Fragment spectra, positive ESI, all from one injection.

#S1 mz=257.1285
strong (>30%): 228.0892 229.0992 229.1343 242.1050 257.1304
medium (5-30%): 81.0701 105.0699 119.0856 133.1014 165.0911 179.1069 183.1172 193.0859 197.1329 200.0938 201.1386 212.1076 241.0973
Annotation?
Small ions: 133.1014 C10H13+, 119.0856 C9H11+, 105.0699 C8H9+, 81.0701 C6H9+. No confident formula. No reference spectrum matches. RT 437 s.

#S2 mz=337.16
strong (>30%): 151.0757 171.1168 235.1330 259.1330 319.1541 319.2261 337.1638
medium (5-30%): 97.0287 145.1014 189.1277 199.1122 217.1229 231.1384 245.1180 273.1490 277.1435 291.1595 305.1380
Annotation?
Reads as calcium adduct ion (CaC13H31NO4S+). (p = 0.65). RT 439 s.

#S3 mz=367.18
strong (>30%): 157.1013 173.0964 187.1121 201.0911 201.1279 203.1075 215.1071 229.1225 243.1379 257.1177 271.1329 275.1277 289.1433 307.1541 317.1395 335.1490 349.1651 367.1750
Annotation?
Reads as calcium adduct ion (CaC18H31O5+). (p = 0.50). RT 440 s.

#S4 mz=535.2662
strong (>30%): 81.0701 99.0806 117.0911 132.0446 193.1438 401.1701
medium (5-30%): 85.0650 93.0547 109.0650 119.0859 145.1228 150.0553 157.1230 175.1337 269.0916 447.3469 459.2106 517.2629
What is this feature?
Small ions: 157.1230 C9H17O2+, 145.1228 C8H17O2+, 119.0859 C9H11+, 117.0911 C6H13O2+, 109.0650 C7H9O+, 99.0806 C6H11O+, 93.0547 C3H9O3+, 85.0650 C5H9O+, 81.0701 C6H9+. No confident formula. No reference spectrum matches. RT 440 s.

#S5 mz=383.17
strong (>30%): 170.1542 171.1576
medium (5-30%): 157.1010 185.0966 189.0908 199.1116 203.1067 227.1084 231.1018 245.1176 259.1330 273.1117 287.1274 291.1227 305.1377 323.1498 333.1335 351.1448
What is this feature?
Small ions: 170.1542 C10H20NO+. No confident formula. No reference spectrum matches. RT 441 s.

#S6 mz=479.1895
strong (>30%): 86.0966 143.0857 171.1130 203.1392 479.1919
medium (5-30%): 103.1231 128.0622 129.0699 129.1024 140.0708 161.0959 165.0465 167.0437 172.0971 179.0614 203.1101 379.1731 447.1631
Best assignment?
Small ions: 172.0971 C8H14NO3+, 171.1130 C8H15N2O2+, 143.0857 C11H11+, 140.0708 C7H10NO2+, 129.1024 C6H13N2O+, 129.0699 C10H9+, 103.1231 C5H15N2+, 86.0966 C5H12N+. No confident formula. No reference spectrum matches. RT 442 s.

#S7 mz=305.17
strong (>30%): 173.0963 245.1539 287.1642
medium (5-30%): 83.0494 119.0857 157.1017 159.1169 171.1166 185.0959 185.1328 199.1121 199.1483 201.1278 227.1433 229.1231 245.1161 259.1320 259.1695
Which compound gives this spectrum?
Reads as calcium adduct ion (CaC13H31NO2S+). (p = 0.53). RT 442 s.

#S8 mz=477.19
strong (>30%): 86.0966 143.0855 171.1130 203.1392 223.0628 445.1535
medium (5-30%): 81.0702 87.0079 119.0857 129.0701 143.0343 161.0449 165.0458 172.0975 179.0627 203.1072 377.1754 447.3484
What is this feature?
Small ions: 172.0975 C8H14NO3+, 171.1130 C8H15N2O2+, 161.0449 C6H9O5+, 143.0855 C11H11+, 143.0343 C6H7O4+, 129.0701 C10H9+, 119.0857 C9H11+, 87.0079 C3H3O3+, 86.0966 C5H12N+, 81.0702 C6H9+. No confident formula. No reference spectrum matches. RT 444 s.

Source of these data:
Source given for the study: environmental samples
Acquired on: Q Exactive
Material: seawater dissolved organic matter
Method: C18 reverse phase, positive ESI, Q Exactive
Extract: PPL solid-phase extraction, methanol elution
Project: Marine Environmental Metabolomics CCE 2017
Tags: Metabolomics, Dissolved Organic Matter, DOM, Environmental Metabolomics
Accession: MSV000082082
